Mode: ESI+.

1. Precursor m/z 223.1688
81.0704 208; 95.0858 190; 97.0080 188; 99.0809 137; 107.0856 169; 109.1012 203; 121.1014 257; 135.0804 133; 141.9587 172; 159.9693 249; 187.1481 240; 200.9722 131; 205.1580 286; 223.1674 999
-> Mass differences fit H2O to 205.1580, 2 H2O to 187.1481. Low-mass fragments fit 135.0804 C9H11O+, 121.1014 C9H13+, 109.1012 C8H13+, 107.0856 C8H11+, 99.0809 C6H11O+, 95.0858 C7H11+, 81.0704 C6H9+. No confident formula. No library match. RT = 415 s Collision energy 25.

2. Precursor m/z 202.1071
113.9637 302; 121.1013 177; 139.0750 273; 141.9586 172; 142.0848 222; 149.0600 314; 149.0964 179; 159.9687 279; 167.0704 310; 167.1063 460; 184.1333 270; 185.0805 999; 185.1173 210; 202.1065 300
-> Ion formula C9H16NO4+; adduct and structure open. RT = 415 s Collision energy 25.

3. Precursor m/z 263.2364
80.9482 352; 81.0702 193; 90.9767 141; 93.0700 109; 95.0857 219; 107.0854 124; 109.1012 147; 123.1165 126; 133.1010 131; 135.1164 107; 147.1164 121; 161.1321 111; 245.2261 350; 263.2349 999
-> Mass differences fit H2O to 245.2261. Low-mass fragments fit 161.1321 C12H17+, 133.1010 C10H13+, 123.1165 C9H15+, 109.1012 C8H13+, 107.0854 C8H11+, 95.0857 C7H11+, 93.0700 C7H9+, 81.0702 C6H9+. No confident formula. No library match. RT = 431 s Collision energy 25.

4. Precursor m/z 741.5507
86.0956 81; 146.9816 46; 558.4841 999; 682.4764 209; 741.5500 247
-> Ion formula C39H79N2NaO7P+; adduct and structure open. RT = 432 s Collision energy 25.

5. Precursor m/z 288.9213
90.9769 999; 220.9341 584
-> Likely inorganic or metal-containing ion. RT = 436 s Collision energy 25.

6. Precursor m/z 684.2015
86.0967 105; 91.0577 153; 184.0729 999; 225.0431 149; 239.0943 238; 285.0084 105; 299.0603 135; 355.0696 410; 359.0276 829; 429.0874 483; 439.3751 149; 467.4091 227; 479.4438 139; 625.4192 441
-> Likely siloxane background ion. RT = 448 s Collision energy 25.

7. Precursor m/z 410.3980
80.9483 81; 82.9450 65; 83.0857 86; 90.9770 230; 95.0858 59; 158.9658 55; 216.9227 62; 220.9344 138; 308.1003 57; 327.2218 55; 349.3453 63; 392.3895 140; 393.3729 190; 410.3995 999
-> Ion formula C26H52NO2+; adduct and structure open. RT = 449 s Collision energy 25.

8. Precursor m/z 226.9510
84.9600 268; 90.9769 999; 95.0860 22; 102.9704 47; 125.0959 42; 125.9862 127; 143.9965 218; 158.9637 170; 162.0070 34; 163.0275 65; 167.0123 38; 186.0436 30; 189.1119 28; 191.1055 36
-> Likely inorganic or metal-containing ion. RT = 451 s Collision energy 25.

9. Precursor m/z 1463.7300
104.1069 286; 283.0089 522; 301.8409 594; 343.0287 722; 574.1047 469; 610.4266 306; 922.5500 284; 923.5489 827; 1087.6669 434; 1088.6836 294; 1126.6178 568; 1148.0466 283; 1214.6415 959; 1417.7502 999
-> Low-mass fragments fit 104.1069 C5H14NO+. Often a marker: 104.1069 (choline); isomers are possible. No confident formula. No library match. RT = 460 s Collision energy 25.

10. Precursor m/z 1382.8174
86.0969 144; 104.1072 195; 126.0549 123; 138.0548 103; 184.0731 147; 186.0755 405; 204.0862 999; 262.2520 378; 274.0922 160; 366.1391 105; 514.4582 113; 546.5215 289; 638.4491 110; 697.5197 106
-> Low-mass fragments fit 138.0548 C7H8NO2+, 126.0549 C6H8NO2+, 104.1072 C5H14NO+, 86.0969 C5H12N+. Often a marker: 104.1072 (choline); isomers are possible. No confident formula. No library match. RT = 471 s Collision energy 25.

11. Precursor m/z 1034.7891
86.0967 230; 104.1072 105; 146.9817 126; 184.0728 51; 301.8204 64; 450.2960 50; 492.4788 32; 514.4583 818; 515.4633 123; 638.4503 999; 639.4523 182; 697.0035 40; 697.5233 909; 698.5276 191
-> Low-mass fragments fit 104.1072 C5H14NO+, 86.0967 C5H12N+. No confident formula. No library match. RT = 471 s Collision energy 25.

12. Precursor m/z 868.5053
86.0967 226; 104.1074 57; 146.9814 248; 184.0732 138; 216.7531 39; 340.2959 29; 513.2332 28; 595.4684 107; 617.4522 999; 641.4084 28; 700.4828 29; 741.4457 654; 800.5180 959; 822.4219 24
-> Low-mass fragments fit 104.1074 C5H14NO+, 86.0967 C5H12N+. No confident formula. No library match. RT = 472 s Collision energy 25.

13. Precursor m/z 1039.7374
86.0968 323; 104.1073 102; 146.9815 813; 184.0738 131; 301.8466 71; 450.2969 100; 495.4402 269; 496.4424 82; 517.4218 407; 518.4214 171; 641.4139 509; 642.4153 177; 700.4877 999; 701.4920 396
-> Low-mass fragments fit 104.1073 C5H14NO+, 86.0968 C5H12N+. No confident formula. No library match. RT = 477 s Collision energy 25.

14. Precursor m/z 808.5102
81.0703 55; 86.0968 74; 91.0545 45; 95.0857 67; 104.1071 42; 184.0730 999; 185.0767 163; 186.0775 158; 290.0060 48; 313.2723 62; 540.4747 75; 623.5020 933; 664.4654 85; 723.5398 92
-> Likely formula C44H74NO10P ([M+H]+, ion C44H75NO10P+). RT = 481 s Collision energy 25.

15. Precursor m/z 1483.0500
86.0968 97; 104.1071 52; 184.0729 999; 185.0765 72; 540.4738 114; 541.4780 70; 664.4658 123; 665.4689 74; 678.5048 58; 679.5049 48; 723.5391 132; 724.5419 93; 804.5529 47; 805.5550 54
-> Low-mass fragments fit 104.1071 C5H14NO+, 86.0968 C5H12N+. No confident formula. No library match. RT = 482 s Collision energy 25.

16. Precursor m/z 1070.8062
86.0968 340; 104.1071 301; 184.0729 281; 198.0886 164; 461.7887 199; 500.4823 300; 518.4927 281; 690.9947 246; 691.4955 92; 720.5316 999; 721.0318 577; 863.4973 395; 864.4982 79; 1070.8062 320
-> Low-mass fragments fit 104.1071 C5H14NO+, 86.0968 C5H12N+. Often a marker: 104.1071 (choline); isomers are possible. No confident formula. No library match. RT = 482 s Collision energy 25.

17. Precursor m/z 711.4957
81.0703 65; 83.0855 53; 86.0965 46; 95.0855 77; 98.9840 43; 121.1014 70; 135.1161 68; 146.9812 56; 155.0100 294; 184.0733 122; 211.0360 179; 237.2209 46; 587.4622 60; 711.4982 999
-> Low-mass fragments fit 121.1014 C9H13+, 95.0855 C7H11+, 86.0965 C5H12N+, 83.0855 C6H11+, 81.0703 C6H9+. No confident formula. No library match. RT = 483 s Collision energy 25.

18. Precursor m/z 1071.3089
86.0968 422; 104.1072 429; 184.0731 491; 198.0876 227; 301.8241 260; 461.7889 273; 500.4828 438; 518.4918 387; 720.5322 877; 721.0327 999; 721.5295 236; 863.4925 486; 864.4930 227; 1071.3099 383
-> Low-mass fragments fit 104.1072 C5H14NO+, 86.0968 C5H12N+. Often a marker: 104.1072 (choline); isomers are possible. No confident formula. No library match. RT = 484 s Collision energy 25.

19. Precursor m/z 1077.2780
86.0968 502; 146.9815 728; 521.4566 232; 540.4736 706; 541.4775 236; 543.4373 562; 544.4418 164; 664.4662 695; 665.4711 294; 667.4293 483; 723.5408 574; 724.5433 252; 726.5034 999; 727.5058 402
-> Low-mass fragments fit 86.0968 C5H12N+. No confident formula. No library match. RT = 486 s Collision energy 25.

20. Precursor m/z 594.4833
86.0968 31; 104.1071 999 [C5H14NO+]; 124.9999 20; 184.0730 100 [C5H15NO4P+]; 301.8186 21; 594.4846 553 [C32H69NO6P+ precursor]
-> A weak lead: LPC O-24:0, C32H68NO6P, [M+H]+. RT = 499 s Collision energy 25.

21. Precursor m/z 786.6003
86.0968 76 [C5H12N+]; 133.1010 72 [C10H13+]; 146.9817 24; 153.0909 21; 164.0079 26; 184.0730 999 [C5H15NO4P+]; 601.5106 41; 603.4948 176; 645.4768 70; 727.4714 184; 743.4517 30
-> Ion formula C44H85NO8P+; adduct and structure open. Class: Glycerophospholipids. A better scan would help confirm this. RT = 503 s Collision energy 25.

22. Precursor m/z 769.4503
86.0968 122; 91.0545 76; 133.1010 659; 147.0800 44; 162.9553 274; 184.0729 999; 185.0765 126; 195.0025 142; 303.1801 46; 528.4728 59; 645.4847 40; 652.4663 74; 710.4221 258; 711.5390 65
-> Low-mass fragments fit 133.1010 C10H13+, 91.0545 C7H7+, 86.0968 C5H12N+. No confident formula. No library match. The spectrum may be mixed. RT = 508 s Collision energy 25.

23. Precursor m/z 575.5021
81.0703 205 [C6H9+]; 83.0859 155 [C6H11+]; 85.1015 49 [C6H13+]; 95.0858 256 [C7H11+]; 97.1014 127 [C7H13+]; 109.1012 154 [C8H13+]; 121.1010 120 [C9H13+]; 123.1168 96 [C9H15+]; 135.1166 104 [C10H15+]; 149.1322 51 [C11H17+]; 237.2206 52 [C16H29O+]; 265.2519 51 [C18H33O+]; 313.2728 214; 575.5021 999 [C37H67O4+ precursor]
-> Ion formula probably C37H67O4+. A better scan would help confirm this. RT = 513 s Collision energy 25.

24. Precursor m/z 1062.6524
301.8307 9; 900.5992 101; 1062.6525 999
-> Likely formula C52H97NO19 ([M+Na]+, ion C52H97NNaO19+). This ion alone may not settle the call. RT = 522 s Collision energy 25.

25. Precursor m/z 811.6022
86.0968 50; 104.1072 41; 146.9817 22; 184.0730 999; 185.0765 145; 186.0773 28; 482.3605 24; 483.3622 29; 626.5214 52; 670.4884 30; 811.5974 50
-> [M+H]+ of PC 38:4, C46H84NO8P. What was isolated is the M+1 isotope of that ion. RT = 525 s Collision energy 25.

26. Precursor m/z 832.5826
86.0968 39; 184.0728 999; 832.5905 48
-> Ion formula probably C46H84NNaO8P+. Class: Glycerophospholipids. This ion alone may not settle the call. RT = 528 s Collision energy 25.

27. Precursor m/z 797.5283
86.0968 22; 120.9661 47; 184.0730 290 [C9H12O4+•]; 185.0765 89; 186.0775 64; 195.0029 29; 339.2888 199 [C21H39O3+]; 441.2365 74 [C21H39NaO6P+]; 459.2473 999 [C21H41NaO7P+]; 797.5283 148 [C42H79NaO10P+ precursor]
-> Likely formula C42H79O10P ([M+Na]+, ion C42H79NaO10P+). Class: Glycerophospholipids. RT = 541 s Collision energy 25.

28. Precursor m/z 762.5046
81.0703 25; 86.0968 49 [C5H12N+]; 95.0856 25; 104.1071 23; 146.9819 29; 184.0729 999; 185.0766 98; 186.0774 39; 237.2210 64 [C16H29O+]; 301.8308 25; 311.2574 22; 577.5139 45; 621.4863 612; 703.4648 74
-> Ion formula probably C41H74NNaO8P+. RT = 545 s Collision energy 25.

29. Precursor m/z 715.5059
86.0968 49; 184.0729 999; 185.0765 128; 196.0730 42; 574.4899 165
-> Ion formula probably C39H73NO8P+. What was isolated is the M+1 isotope of that ion. The spectrum may be mixed. RT = 550 s Collision energy 25.

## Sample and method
Species: Homo sapiens
Mass spectrometer: ABI Sciex 6600 TripleTOF
This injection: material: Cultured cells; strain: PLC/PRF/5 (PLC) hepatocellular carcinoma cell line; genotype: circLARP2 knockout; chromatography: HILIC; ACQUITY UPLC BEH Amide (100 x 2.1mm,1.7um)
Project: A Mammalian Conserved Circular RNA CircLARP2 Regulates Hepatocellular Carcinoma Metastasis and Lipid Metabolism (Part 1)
